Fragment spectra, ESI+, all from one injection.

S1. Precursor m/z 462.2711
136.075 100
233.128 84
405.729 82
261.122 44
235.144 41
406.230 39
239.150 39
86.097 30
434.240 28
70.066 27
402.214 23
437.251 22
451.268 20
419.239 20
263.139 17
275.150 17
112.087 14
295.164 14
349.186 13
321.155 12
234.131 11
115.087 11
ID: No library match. No confident formula. Fragments with one fitting formula: 115.087 C5H11N2O+, 86.097 C5H12N+, 70.066 C4H8N+. Retention 4.1 min.

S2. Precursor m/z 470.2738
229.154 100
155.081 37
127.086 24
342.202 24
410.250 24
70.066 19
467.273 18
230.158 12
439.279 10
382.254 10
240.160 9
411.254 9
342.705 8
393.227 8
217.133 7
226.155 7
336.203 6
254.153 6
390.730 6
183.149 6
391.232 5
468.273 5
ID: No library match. No confident formula. Losses from the precursor: C2H4O2 to 410.250. Fragments with one fitting formula: 127.086 C6H11N2O+, 70.066 C4H8N+. Retention 4.1 min.

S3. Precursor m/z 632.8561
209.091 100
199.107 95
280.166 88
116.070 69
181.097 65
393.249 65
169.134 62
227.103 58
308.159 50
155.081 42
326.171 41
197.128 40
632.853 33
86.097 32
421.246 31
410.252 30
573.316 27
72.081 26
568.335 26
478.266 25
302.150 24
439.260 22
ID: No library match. No confident formula. Fragments with one fitting formula: 116.070 C5H10NO2+, 86.097 C5H12N+, 72.081 C4H10N+. Retention 4.2 min.

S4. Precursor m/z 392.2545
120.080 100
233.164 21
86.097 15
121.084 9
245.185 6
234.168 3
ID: [M+H]+ of C21H33N3O4; a weak lead is Phe-Leu-Ile, CCC(C)C(NC(=O)C(CC(C)C)NC(=O)C(N)Cc1ccccc1)C(=O)O or something close to it. Retention 4.3 min.
Fragment ions: 245.185 C12H25N2O3+ | 233.164 C14H21N2O+ | 120.080 C8H10N+ | 86.097 C5H12N+

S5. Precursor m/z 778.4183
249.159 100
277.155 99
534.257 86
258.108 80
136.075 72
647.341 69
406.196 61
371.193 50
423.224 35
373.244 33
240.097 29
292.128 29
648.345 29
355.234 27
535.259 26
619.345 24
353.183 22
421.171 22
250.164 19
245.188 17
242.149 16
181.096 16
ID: C40H56N7O9+; most likely C40H55N7O9 as [M+H]+. No structure assigned. This scan alone may not settle the call. Retention 4.3 min.
Ranked candidates for C40H55N7O9 [M+H]+: CCC(C)C(N)C(=O)NC(C(=O)NC(Cc1ccc(O)cc1)C(=O)N1CCCC1C(=O)NC(Cc1c[nH]c2ccccc12)C(=O)NC(C(=O)O)C(C)O)C(C)C 17% | none of these 83%
Fragment ions: 421.171 C19H25N4O7+ | 373.244 C17H33N4O5+ | 355.234 C17H31N4O4+ | 277.155 C15H21N2O3+ | 249.159 C14H21N2O2+ | 245.188 C17H25O+ | 242.149 C11H20N3O3+ | 181.096 C9H13N2O2+ | 136.075 C8H10NO+

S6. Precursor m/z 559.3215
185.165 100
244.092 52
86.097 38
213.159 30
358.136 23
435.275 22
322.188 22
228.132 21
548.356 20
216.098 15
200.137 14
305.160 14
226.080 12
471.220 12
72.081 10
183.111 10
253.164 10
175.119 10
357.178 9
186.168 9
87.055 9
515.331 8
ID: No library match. No confident formula. Fragments with one fitting formula: 87.055 C3H7N2O+, 86.097 C5H12N+, 72.081 C4H10N+. Retention 4.3 min.

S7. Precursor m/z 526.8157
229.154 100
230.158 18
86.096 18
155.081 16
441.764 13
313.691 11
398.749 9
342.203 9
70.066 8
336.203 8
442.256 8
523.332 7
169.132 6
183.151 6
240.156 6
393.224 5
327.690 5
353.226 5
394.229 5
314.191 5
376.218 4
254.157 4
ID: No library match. No confident formula. Fragments with one fitting formula: 86.096 C5H12N+, 70.066 C4H8N+. Retention 4.3 min.

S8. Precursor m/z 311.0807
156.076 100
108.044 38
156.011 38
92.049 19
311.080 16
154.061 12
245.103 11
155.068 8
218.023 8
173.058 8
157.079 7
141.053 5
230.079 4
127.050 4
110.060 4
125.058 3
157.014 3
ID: [M+H]+ of C12H14N4O4S, probably Sulfadimethoxine, COc1cc(NS(=O)(=O)c2ccc(N)cc2)nc(OC)n1. Retention 4.4 min.
Ranked candidates for C12H14N4O4S [M+H]+: Sulfadimethoxine, COc1cc(NS(=O)(=O)c2ccc(N)cc2)nc(OC)n1 79% | sulphamoprine, COc1cc(OC)nc(NS(=O)(=O)c2ccc(N)cc2)n1 9% | Sulfadoxine, COc1ncnc(NS(=O)(=O)c2ccc(N)cc2)c1OC 5% | none of these 7%
Fragment ions: 311.080 precursor | 245.103 C12H13N4O2+ (H2O2S lost) | 218.023 C6H8N3O4S+ (*S(=O)(=O)Nc1cc(OC)nc(OC)n1) | 156.076 C6H10N3O2+ (*Nc1cc(OC)nc(OC)n1) | 156.011 C6H6NO2S+ (*S(=O)(=O)c1ccc(N)cc1) | 154.061 C6H8N3O2+ (*Nc1cc(OC)nc(OC)n1) | 127.050 C5H7N2O2+ | 108.044 C6H6NO+ | 92.049 C6H6N+ (*c1ccc(N)cc1)

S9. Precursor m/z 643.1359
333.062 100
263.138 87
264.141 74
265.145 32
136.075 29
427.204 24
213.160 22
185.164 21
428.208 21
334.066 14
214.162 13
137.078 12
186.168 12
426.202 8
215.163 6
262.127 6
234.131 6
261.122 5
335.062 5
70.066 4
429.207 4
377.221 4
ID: Tentative composition C24H28N8NaO8S2+. This scan alone may not settle the call. Retention 4.4 min.
Fragment ions: 185.164 C10H21N2O+ | 136.075 C8H10NO+ | 70.066 C4H8N+

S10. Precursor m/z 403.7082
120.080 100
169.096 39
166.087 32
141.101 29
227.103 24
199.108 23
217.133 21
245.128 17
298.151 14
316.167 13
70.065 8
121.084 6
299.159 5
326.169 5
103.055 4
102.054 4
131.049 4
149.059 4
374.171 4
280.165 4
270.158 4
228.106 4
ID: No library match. No confident formula. Fragments with one fitting formula: 120.080 C8H10N+, 70.065 C4H8N+. Retention 4.5 min.

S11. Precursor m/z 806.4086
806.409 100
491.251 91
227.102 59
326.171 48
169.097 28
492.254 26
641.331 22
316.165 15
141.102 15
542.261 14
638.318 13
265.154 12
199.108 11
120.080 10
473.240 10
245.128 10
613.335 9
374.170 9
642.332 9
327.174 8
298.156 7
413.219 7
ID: Likely CC(N)C(=O)N1CCCC1C(=O)NC(Cc1ccccc1)C(=O)N1CCCC1C(=O)NC(CCC(=O)O)C(=O)NC(C(=O)NC(Cc1ccccc1)C(=O)O)C(C)C or a close isomer (C41H55N7O10, [M+H]+). Retention 4.5 min.
Ranked candidates for C41H55N7O10 [M+H]+: CC(N)C(=O)N1CCCC1C(=O)NC(Cc1ccccc1)C(=O)N1CCCC1C(=O)NC(CCC(=O)O)C(=O)NC(C(=O)NC(Cc1ccccc1)C(=O)O)C(C)C 74% | none of these 26%
Fragment ions: 806.409 precursor | 316.165 C17H22N3O3+ | 265.154 C14H21N2O3+ | 245.128 C14H17N2O2+ | 199.108 C9H15N2O3+ | 169.097 C8H13N2O2+ | 141.102 C7H13N2O+ | 120.080 C8H10N+

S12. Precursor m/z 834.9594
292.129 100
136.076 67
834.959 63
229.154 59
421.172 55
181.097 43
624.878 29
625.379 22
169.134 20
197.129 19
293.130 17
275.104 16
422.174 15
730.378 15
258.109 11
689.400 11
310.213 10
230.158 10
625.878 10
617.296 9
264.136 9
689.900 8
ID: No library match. No confident formula. Fragments with one fitting formula: 169.134 C9H17N2O+, 136.076 C8H10NO+. Retention 4.6 min.

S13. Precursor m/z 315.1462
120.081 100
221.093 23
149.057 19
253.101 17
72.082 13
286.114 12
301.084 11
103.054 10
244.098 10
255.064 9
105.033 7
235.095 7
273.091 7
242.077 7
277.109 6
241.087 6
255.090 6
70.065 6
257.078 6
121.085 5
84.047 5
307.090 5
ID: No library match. Candidate ion formulas, none certain: C16H19N4O3+ (score 0.11, explains 56%). Fragments with one fitting formula: 120.081 C8H10N+, 103.054 C8H7+, 70.065 C4H8N+. Retention 4.6 min.

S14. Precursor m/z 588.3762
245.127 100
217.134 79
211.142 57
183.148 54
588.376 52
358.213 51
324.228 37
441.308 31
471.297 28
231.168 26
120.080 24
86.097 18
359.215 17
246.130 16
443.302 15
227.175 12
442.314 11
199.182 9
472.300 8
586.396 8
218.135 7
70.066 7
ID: [M+H]+ of C31H49N5O6; a weak lead is CCC(C)C(NC(=O)C1CCCN1C(=O)C(N)Cc1ccccc1)C(=O)NC(CC(C)C)C(=O)NC(C(=O)O)C(C)C or something close to it. Likely class: Polypeptides. Retention 4.6 min.
Ranked candidates for C31H49N5O6 [M+H]+: CCC(C)C(NC(=O)C(NC(=O)C1CCCN1C(=O)C(N)Cc1ccccc1)C(C)CC)C(=O)NC(C(=O)O)C(C)C 15% | CCC(C)C(NC(=O)C1CCCN1C(=O)C(N)Cc1ccccc1)C(=O)NC(CC(C)C)C(=O)NC(C(=O)O)C(C)C 4% | none of these 81%
Fragment ions: 588.376 precursor | 471.297 C26H39N4O4+ | 245.127 C14H17N2O2+ | 231.168 C11H23N2O3+ | 227.175 C12H23N2O2+ | 217.134 C13H17N2O+ | 183.148 C10H19N2O+ | 120.080 C8H10N+ | 86.097 C5H12N+

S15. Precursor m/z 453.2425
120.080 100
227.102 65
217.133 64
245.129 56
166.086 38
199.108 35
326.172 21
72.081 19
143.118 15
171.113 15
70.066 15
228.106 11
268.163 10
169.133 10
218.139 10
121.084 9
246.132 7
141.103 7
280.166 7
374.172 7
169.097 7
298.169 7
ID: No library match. No confident formula. Fragments with one fitting formula: 166.086 C9H12NO2+, 141.103 C7H13N2O+, 120.080 C8H10N+, 72.081 C4H10N+. Retention 4.7 min.

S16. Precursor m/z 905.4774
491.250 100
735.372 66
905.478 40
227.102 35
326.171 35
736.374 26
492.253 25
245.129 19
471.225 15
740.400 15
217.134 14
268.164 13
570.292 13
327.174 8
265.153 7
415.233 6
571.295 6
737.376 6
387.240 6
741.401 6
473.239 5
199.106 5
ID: Likely CC(NC(=O)C(N)C(C)C)C(=O)N1CCCC1C(=O)NC(Cc1ccccc1)C(=O)N1CCCC1C(=O)NC(CCC(=O)O)C(=O)NC(C(=O)NC(Cc1ccccc1)C(=O)O)C(C)C or a close isomer (C46H64N8O11, [M+H]+). Likely class: Carboxylic acids and derivatives. Retention 4.7 min.
Ranked candidates for C46H64N8O11 [M+H]+: CC(NC(=O)C(N)C(C)C)C(=O)N1CCCC1C(=O)NC(Cc1ccccc1)C(=O)N1CCCC1C(=O)NC(CCC(=O)O)C(=O)NC(C(=O)NC(Cc1ccccc1)C(=O)O)C(C)C 78% | none of these 22%
Fragment ions: 905.478 precursor | 268.164 C13H22N3O3+ | 265.153 C14H21N2O3+ | 245.129 C14H17N2O2+ | 217.134 C13H17N2O+ | 199.106 C9H15N2O3+

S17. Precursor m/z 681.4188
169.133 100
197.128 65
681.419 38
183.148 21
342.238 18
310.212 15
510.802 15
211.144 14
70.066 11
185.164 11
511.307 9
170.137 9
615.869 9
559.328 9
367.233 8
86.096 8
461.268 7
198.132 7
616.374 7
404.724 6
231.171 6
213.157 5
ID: Tentative composition C33H57N6O9+. Retention 4.8 min.
Fragment ions: 681.419 precursor | 559.328 C26H47N4O9+ | 511.307 C20H43N6O9+ | 367.233 C18H31N4O4+ | 342.238 C17H32N3O4+ | 310.212 C16H28N3O3+ | 211.144 C11H19N2O2+ | 197.128 C10H17N2O2+ | 185.164 C10H21N2O+ | 183.148 C10H19N2O+ | 169.133 C9H17N2O+ | 86.096 C5H12N+ | 70.066 C4H8N+

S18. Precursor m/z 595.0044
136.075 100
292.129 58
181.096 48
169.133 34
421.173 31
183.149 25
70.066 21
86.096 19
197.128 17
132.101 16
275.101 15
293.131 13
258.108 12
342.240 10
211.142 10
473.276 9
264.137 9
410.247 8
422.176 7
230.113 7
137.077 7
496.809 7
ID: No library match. No confident formula. Fragments with one fitting formula: 86.096 C5H12N+, 70.066 C4H8N+. Retention 4.8 min.

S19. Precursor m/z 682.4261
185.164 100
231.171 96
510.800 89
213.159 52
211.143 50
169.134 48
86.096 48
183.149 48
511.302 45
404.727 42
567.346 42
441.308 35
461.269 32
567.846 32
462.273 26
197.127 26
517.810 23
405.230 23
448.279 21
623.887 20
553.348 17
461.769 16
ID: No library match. No confident formula. Fragments with one fitting formula: 169.134 C9H17N2O+, 86.096 C5H12N+. Retention 4.8 min.

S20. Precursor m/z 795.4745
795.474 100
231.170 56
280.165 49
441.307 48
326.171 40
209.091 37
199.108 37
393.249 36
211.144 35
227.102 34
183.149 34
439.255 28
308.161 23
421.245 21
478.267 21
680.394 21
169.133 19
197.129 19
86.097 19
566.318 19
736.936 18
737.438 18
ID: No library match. No confident formula. Fragments with one fitting formula: 86.097 C5H12N+. Retention 4.9 min.

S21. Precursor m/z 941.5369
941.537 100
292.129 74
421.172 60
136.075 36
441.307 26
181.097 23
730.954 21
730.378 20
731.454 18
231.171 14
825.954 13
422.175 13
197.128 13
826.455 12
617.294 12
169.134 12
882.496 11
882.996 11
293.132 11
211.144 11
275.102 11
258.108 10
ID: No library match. No confident formula. Fragments with one fitting formula: 169.134 C9H17N2O+. Retention 4.9 min.

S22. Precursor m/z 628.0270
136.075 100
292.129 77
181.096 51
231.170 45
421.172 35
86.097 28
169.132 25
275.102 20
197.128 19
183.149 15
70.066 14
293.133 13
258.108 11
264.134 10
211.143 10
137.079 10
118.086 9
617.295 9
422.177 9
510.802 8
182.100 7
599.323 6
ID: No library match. No confident formula. Fragments with one fitting formula: 136.075 C8H10NO+, 118.086 C5H12NO2+, 86.097 C5H12N+, 70.066 C4H8N+. Retention 4.9 min.

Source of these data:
Source given for the study: food metagenome
Instrument: maXis
Method: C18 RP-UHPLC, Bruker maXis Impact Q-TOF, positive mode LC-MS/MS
Material: food and beverage
Extract: ethanol
Dataset: Global Foodomics dataset 3500
